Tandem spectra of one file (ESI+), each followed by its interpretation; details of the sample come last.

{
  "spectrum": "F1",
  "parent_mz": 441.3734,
  "data": {"95.086": [13, "C7H11+"], "105.070": [8, "C8H9+"], "107.086": [11, "C8H11+"], "109.103": [9, "C8H13+"], "119.086": [14, "C9H11+"], "121.101": [19, "C9H13+"], "123.117": [11, "C9H15+"], "131.087": [7, "C10H11+"], "133.100": 15, "135.118": [19, "C10H15+"], "140.069": 19, "145.101": [11, "C11H13+"], "147.117": [13, "C11H15+"], "149.134": [23, "C11H17+"], "159.119": [9, "C12H15+"], "161.134": [25, "C12H17+"], "163.149": [28, "C12H19+"], "165.092": [100, "C10H13O2+"], "165.127": 7, "173.133": [9, "C13H17+"], "175.148": [24, "C13H19+"], "177.165": [11, "C13H21+"], "187.035": 9, "187.154": 8, "189.164": [20, "C14H21+"], "191.182": [12, "C14H23+"], "201.163": [11, "C15H21+"], "203.180": [21, "C15H23+"], "204.184": 7, "207.176": [6, "C14H23O+"], "215.179": [15, "C16H23+"], "217.199": 6, "229.194": [18, "C17H25+"], "247.204": 11, "423.365": [12, "C30H47O+"], "441.370": [8, "precursor"]}
}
Ion C30H49O2+, likely [M+H]+ of C30H48O2; structure open. Class: Prenol lipids. This scan alone may not settle the call. Estimated probability 0.78. Elutes at 365 s.
Chance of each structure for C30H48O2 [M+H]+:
Soyaspongenol C, CC1(C)C=CC2(C)CCC3(C)C(=CCC4C5(C)CCC(O)C(C)(CO)C5CCC43C)C2C1: 0.44
Canophyllal, CC1C(=O)CCC2C1(C)CCC1C2(C)CCC2(C)C3CC(C)(C)CCC3(C=O)CCC12C: 0.09
not listed: 0.47

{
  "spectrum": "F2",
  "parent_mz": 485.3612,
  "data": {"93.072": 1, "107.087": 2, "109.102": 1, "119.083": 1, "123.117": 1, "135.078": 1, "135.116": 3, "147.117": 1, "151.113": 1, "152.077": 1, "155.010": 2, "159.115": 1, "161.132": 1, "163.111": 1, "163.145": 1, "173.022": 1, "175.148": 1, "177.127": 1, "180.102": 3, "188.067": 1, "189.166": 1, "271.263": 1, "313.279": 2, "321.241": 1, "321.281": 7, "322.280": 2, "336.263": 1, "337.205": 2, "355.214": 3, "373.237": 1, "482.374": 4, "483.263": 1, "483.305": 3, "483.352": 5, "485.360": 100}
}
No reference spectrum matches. Formula: undetermined. By mass alone: 109.102 C8H13+, 107.087 C8H11+, 93.072 C7H9+. Elutes at 366 s.

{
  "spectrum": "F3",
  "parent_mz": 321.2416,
  "data": {"67.054": [6, "C5H7+"], "79.054": [6, "C6H7+"], "81.070": [10, "C6H9+"], "87.044": [3, "C4H7O2+"], "91.054": [9, "C7H7+"], "93.070": [13, "C7H9+"], "95.049": [41, "C6H7O+"], "95.085": [14, "C7H11+"], "105.070": [7, "C8H9+"], "107.086": [5, "C8H11+"], "109.102": [5, "C8H13+"], "113.060": [57, "C6H9O2+"], "114.062": 4, "119.086": [6, "C9H11+"], "121.102": [8, "C9H13+"], "123.115": 3, "129.071": 3, "131.086": [7, "C10H11+"], "133.103": [6, "C10H13+"], "135.119": 5, "139.075": 5, "145.103": [7, "C11H13+"], "147.118": [3, "C11H15+"], "149.132": 4, "161.132": [7, "C12H17+"], "175.148": [5, "C13H19+"], "193.123": 3, "223.167": [3, "C12H24NaO2+"], "245.227": 4, "321.241": [100, "precursor"]}
}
Tentatively 10-Oxooctadecanoic acid, CCCCCCCCC(=O)CCCCCCCCC(=O)O (C18H34O3, [M+Na]+). Class: Fatty Acyls. This ion alone may not settle the call. Estimated probability 0.59. Elutes at 367 s.

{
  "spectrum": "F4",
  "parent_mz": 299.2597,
  "data": {"67.053": [14, "C5H7+"], "69.069": [8, "C5H9+"], "71.085": [32, "C5H11+"], "79.054": [21, "C6H7+"], "81.070": [88, "C6H9+"], "82.073": 7, "83.086": [16, "C6H11+"], "91.054": [12, "C7H7+"], "93.071": [10, "C7H9+"], "95.086": [87, "C7H11+"], "96.090": 7, "97.065": [7, "C6H9O+"], "97.102": [25, "C7H13+"], "105.070": [15, "C8H9+"], "107.086": [46, "C8H11+"], "109.101": [63, "C8H13+"], "119.086": [14, "C9H11+"], "121.101": [20, "C9H13+"], "123.117": [56, "C9H15+"], "124.121": 10, "133.102": [19, "C10H13+"], "135.118": [10, "C10H15+"], "137.097": [9, "C9H13O+"], "137.135": [13, "C10H17+"], "141.128": [100, "C9H17O+"], "142.132": 14, "147.116": [17, "C11H15+"], "151.149": [10, "C11H19+"], "161.133": [14, "C12H17+"], "165.165": [9, "C12H21+"], "169.159": [8, "C11H21O+"], "175.149": 7, "183.177": 9, "235.246": 7, "245.227": [13, "C18H29+"], "253.255": [13, "C17H33O+"]}
}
Tentatively 10-Oxooctadecanoic acid, CCCCCCCCC(=O)CCCCCCCCC(=O)O (C18H34O3, [M+H]+). Class: Fatty Acyls. Estimated probability 0.65. Elutes at 367 s.
Chance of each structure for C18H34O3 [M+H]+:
10-Oxooctadecanoic acid, CCCCCCCCC(=O)CCCCCCCCC(=O)O: 0.65
not listed: 0.35

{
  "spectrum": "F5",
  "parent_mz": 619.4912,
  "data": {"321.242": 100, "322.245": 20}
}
Ion formula probably C36H68NaO6+. Estimated probability 0.82. Elutes at 367 s.

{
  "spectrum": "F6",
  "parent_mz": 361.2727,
  "data": {"81.069": 7, "95.084": 10, "107.087": [8, "C8H11+"], "109.103": [13, "C8H13+"], "121.101": 10, "135.115": 6, "149.135": [16, "C11H17+"], "163.149": [10, "C12H19+"], "187.152": 8, "195.140": [12, "C12H19O2+"], "345.219": 6, "359.258": 8, "361.273": [100, "precursor"]}
}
Ion formula probably C21H38NaO3+. This ion alone may not settle the call. Estimated probability 0.87. Elutes at 373 s.

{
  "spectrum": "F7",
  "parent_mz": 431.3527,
  "data": {"151.076": [100, "C9H11O2+"], "152.079": 10, "161.133": [4, "C12H17+"], "165.091": [5, "C10H13O2+"], "177.091": [4, "C11H13O2+"], "191.106": [5, "C12H15O2+"], "221.118": [5, "C13H17O3+"], "255.212": [11, "C19H27+"], "273.222": [11, "C19H29O+"], "361.271": 7, "429.319": 6}
}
Ion C28H47O3+, likely [M+H]+ of C28H46O3; structure open. Class: Prenol lipids. Estimated probability 0.81. Elutes at 374 s.
Chance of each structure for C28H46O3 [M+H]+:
Cc1c(O)cc2c(c1C)OC(C)(C(=O)CCC(C)CCCC(C)CCCC(C)C)CC2 (in silico): 0.08
Cc1c(O)cc2c(c1C)OC(C)(CCCC(C)CCCC(C)CCCC(C)C)CC2=O: 0.04
not listed: 0.88

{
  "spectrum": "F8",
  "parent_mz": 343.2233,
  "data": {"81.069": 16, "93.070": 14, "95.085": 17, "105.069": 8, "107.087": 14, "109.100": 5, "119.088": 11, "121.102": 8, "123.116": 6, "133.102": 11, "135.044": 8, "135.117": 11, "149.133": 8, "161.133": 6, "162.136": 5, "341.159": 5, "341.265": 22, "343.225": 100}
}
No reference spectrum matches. Formula: undetermined. By mass alone: 161.133 C12H17+, 133.102 C10H13+, 121.102 C9H13+, 107.087 C8H11+. Elutes at 381 s.

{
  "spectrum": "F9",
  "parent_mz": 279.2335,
  "data": {"67.054": [16, "C5H7+"], "69.070": [6, "C5H9+"], "79.054": [17, "C6H7+"], "81.070": [100, "C6H9+"], "82.074": 5, "83.085": [7, "C6H11+"], "91.054": [7, "C7H7+"], "93.070": [16, "C7H9+"], "95.086": [88, "C7H11+"], "96.090": 6, "105.072": 6, "107.086": [13, "C8H11+"], "109.101": [59, "C8H13+"], "110.105": 9, "119.086": [8, "C9H11+"], "121.102": [13, "C9H13+"], "123.118": [12, "C9H15+"], "131.086": [12, "C10H11+"], "133.105": 12, "135.119": [9, "C10H15+"], "145.102": [6, "C11H13+"], "147.117": [12, "C11H15+"], "149.135": [7, "C11H17+"], "151.112": [6, "C10H15O+"], "187.147": 4}
}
Likely the lipid FA 18:3 (C18H30O2, [M+H]+). Estimated probability 0.81. Elutes at 382 s.

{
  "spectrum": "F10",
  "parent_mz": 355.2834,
  "data": {"81.070": [3, "C6H9+"], "91.054": [5, "C7H7+"], "93.069": 4, "95.086": [12, "C7H11+"], "105.069": 3, "107.087": [5, "C8H11+"], "109.104": 5, "121.101": [4, "C9H13+"], "123.118": [4, "C9H15+"], "135.117": [8, "C10H15+"], "149.134": [3, "C11H17+"], "175.150": [6, "C13H19+"], "201.166": 5, "215.180": 4, "321.281": 3, "353.236": 3, "355.284": [100, "precursor"]}
}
Ion formula probably C21H39O4+. This scan alone may not settle the call. Estimated probability 0.81. Elutes at 382 s.

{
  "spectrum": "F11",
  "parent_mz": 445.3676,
  "data": {"105.070": [4, "C8H9+"], "121.102": [5, "C9H13+"], "137.097": [6, "C9H13O+"], "147.120": 5, "149.096": [19, "C10H13O+"], "149.134": [6, "C11H17+"], "161.133": [6, "C12H17+"], "165.092": [100, "C10H13O2+"], "166.096": 10, "177.094": 4, "203.110": 5, "221.155": [5, "C14H21O2+"], "247.170": [6, "C16H23O2+"], "357.281": [17, "C24H37O2+"], "358.285": 5, "443.334": 32}
}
Ion C29H49O3+, likely [M+H]+ of C29H48O3; structure open. Class: Prenol lipids. This scan alone may not settle the call. Estimated probability 0.84. Elutes at 385 s.
Chance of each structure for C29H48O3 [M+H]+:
Cc1c(C)c2c(c(C)c1O)CCC(C)(CCCC(C)CCCC(C)CCCC(C)C=O)O2 (in silico): 0.08
Cc1c(C)c2c(c(C)c1O)CCC(C)(CCCC(C)CCCC(C)CCCC1(C)CO1)O2 (in silico): 0.04
Cc1c(C)c2c(c(C)c1O)CC(=O)C(C)(CCCC(C)CCCC(C)CCCC(C)C)O2: 0.03
not listed: 0.85

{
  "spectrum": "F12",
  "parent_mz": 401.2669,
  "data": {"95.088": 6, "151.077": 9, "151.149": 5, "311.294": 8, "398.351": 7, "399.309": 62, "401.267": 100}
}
Ion formula probably C23H38NaO4+. This ion alone may not settle the call. Elutes at 389 s.

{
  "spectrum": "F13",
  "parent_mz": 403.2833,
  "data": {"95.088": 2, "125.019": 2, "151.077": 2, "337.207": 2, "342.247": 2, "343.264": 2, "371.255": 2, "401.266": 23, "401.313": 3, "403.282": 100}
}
Ion formula probably C23H40NaO4+. This scan alone may not settle the call. Elutes at 401 s.

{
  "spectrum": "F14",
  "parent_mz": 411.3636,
  "data": {"81.070": [17, "C6H9+"], "95.086": [72, "C7H11+"], "105.071": [35, "C8H9+"], "107.085": [57, "C8H11+"], "109.101": [100, "C8H13+"], "119.086": [52, "C9H11+"], "121.102": [67, "C9H13+"], "123.117": [42, "C9H15+"], "133.102": [55, "C10H13+"], "135.118": [97, "C10H15+"], "147.117": [52, "C11H15+"], "149.133": [61, "C11H17+"], "159.118": [25, "C12H15+"], "161.134": [96, "C12H17+"], "163.149": [36, "C12H19+"], "173.133": [17, "C13H17+"], "175.149": [100, "C13H19+"], "176.153": 15, "177.164": [54, "C13H21+"], "187.148": [29, "C14H19+"], "189.166": [76, "C14H21+"], "191.181": [62, "C14H23+"], "201.166": [45, "C15H21+"], "203.181": [98, "C15H23+"], "204.184": 19, "215.180": [40, "C16H23+"], "217.196": [48, "C16H25+"], "227.184": 15, "229.196": [23, "C17H25+"], "243.213": [28, "C18H27+"], "257.226": [24, "C19H29+"], "297.261": [18, "C22H33+"], "301.257": [14, "C21H33O+"], "393.352": [27, "C29H45+"], "394.356": 18, "411.365": [29, "precursor"]}
}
Ion C29H47O+, likely [M+H]+ of C29H46O; structure open. Class: Prenol lipids. Estimated probability 0.83. Elutes at 401 s.
Chance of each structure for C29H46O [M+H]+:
CC1(C)CCC2CCC3(C)C(=CCC4C5(C)CCC(=O)C(C)(C)C5CCC43C)C2C1: 0.29
CC1CCC2(C)CCC3(C)C(=CCC4C5(C)CCC(=O)C(C)C5CCC43C)C2C1C: 0.03
not listed: 0.68

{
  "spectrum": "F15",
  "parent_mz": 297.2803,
  "data": {"67.055": [11, "C5H7+"], "69.069": [33, "C5H9+"], "79.054": [29, "C6H7+"], "81.070": [47, "C6H9+"], "83.050": [13, "C5H7O+"], "83.086": [54, "C6H11+"], "91.055": [10, "C7H7+"], "93.069": [63, "C7H9+"], "95.086": [60, "C7H11+"], "96.089": 6, "97.064": [47, "C6H9O+"], "97.101": [56, "C7H13+"], "105.071": [7, "C8H9+"], "107.085": [64, "C8H11+"], "109.102": [41, "C8H13+"], "110.105": 8, "111.081": [23, "C7H11O+"], "111.118": [15, "C8H15+"], "113.058": 6, "121.101": [72, "C9H13+"], "122.104": 10, "123.117": [12, "C9H15+"], "125.097": [19, "C8H13O+"], "125.132": [6, "C9H17+"], "135.117": [100, "C10H15+"], "136.123": 10, "137.134": [5, "C10H17+"], "139.112": [26, "C9H15O+"], "149.134": [64, "C11H17+"], "153.128": [11, "C10H17O+"], "163.148": [27, "C12H19+"], "177.167": 19, "191.183": 9, "205.196": 6, "247.243": [28, "C18H31+"], "265.254": [20, "C18H33O+"]}
}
Ion C19H37O2+, likely [M+H]+ of C19H36O2; structure open. Class: Fatty Acyls. Estimated probability 0.83. Elutes at 402 s.

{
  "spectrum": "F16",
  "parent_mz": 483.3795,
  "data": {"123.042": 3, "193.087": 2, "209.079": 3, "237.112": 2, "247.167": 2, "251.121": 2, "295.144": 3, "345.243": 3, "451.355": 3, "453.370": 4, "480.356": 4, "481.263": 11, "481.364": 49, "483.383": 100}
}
Ion formula probably C30H52NaO3+. This scan alone may not settle the call. Elutes at 404 s.

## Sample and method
Sample origin: Homo sapiens
MS platform: maXis
Method: positive polarity, maXis Q-TOF
Material: homogenized human fecal material
Title: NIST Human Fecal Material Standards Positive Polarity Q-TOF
